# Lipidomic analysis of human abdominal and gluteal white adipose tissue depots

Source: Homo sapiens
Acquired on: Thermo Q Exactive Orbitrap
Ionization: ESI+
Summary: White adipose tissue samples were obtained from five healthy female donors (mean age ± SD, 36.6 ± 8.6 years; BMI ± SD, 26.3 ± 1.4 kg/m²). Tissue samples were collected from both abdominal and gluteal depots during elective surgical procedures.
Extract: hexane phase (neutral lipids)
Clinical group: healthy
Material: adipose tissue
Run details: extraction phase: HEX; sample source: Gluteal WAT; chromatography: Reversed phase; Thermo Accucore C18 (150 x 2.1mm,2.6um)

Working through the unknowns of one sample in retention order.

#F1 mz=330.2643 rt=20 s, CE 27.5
strong (>30%): 277.2151 164.9211 153.0914 [C9H13O2+ (loss of C9H23NO2)] 125.0600 [C7H9O2+] 98.9847 96.9641 95.0860 [C7H11+] 81.0705 [C6H9+] 67.0551 [C5H7+] 57.0706 [C4H9+]
Interpretation: Best ion formula, uncertain: C18H36NO4+. Estimated probability 0.56. The spectrum may be mixed.

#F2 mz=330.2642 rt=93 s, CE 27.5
strong (>30%): 312.3260 125.0600 [C7H9O2+] 98.9847 96.9658 96.9624 95.0862 [C7H11+] 82.9458 81.0705 [C6H9+] 80.9485 57.0707 [C4H9+]
Interpretation: Best ion formula, uncertain: C18H36NO4+. Estimated probability 0.84.

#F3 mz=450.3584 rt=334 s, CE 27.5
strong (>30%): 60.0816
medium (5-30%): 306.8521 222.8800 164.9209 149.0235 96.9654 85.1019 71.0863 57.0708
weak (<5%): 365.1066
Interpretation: By mass alone: 85.1019 C6H13+, 71.0863 C5H11+.

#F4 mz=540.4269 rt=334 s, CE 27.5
strong (>30%): 340.3214 [C21H42NO2+] 123.1172
medium (5-30%): 540.4278 [precursor] 283.2636 [C18H35O2+] 133.0862 102.0918 [C5H12NO+] 96.9655 89.0603 71.0863 [C5H11+] 57.0707 [C4H9+]
Interpretation: Ion C31H58NO6+, likely [M+H]+ of C31H57NO6; structure open. Likely class: Fatty Acyls. Estimated probability 0.89.
Chance of each structure for C31H57NO6 [M+H]+: 0.23 CCCCCCCCCCCCCCCC(=O)OCCN1C(C)(C)CC(OC(=O)CCC(=O)O)CC1(C)C (in silico); 0.77 not listed

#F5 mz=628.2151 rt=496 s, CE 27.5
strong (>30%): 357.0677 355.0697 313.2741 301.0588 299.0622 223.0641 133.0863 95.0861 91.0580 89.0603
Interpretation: By mass alone: 133.0863 C6H13O3+, 95.0861 C7H11+, 89.0603 C4H9O2+. Commonly read as 133.0863 (polyethylene glycol unit), 89.0603 (polyethylene glycol unit), though other structures fit.

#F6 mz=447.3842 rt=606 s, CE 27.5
strong (>30%): 165.0913 [C10H13O2+] 158.9643 135.0808 [C9H11O+] 90.9773 71.0863 [C5H11+]
medium (5-30%): 429.3734 [C29H49O2+ (loss of H2O)] 149.0237 107.9673 85.1019 [C6H13+] 57.0708 [C4H9+]
Interpretation: Ion C29H51O3+, likely [M+H]+ of C29H50O3; structure open. Estimated probability 0.72. The spectrum may be mixed.
Chance of each structure for C29H50O3 [M+H]+: 0.32 Tocopherylquinone, CC1=C(C)C(=O)C(CCC(C)(O)CCCC(C)CCCC(C)CCCC(C)C)=C(C)C1=O; 0.17 Cc1c(O)c(C)c2c(c1CO)OC(C)(CCCC(C)CCCC(C)CCCC(C)C)CC2; 0.07 CC1=C(C)C2=C(CCC(C)(CCCC(C)CCCC(C)CCCC(C)C)O2)C(C)(O)C1=O; 0.03 CC1=C(C)C2(O)OC(C)(CCCC(C)CCCC(C)CCCC(C)C)CCC2=C(C)C1=O; 0.41 not listed

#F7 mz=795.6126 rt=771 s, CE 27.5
strong (>30%): 795.6118 [precursor]
medium (5-30%): 623.5022 [C39H68NaO4+ (loss of C9H16O3)] 601.5201 515.3715 [C30H52NaO5+] 513.3562 [C30H50NaO5+] 195.0995 [C9H16NaO3+] 109.1016 [C8H13+] 95.0861 [C7H11+] 83.0862 [C6H11+] 81.0706 [C6H9+]
Interpretation: Best ion formula, uncertain: C48H84NaO7+.

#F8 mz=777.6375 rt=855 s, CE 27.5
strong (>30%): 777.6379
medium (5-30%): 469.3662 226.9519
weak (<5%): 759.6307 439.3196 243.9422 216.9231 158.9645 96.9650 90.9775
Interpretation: Precursor loses H2O to 759.6307.
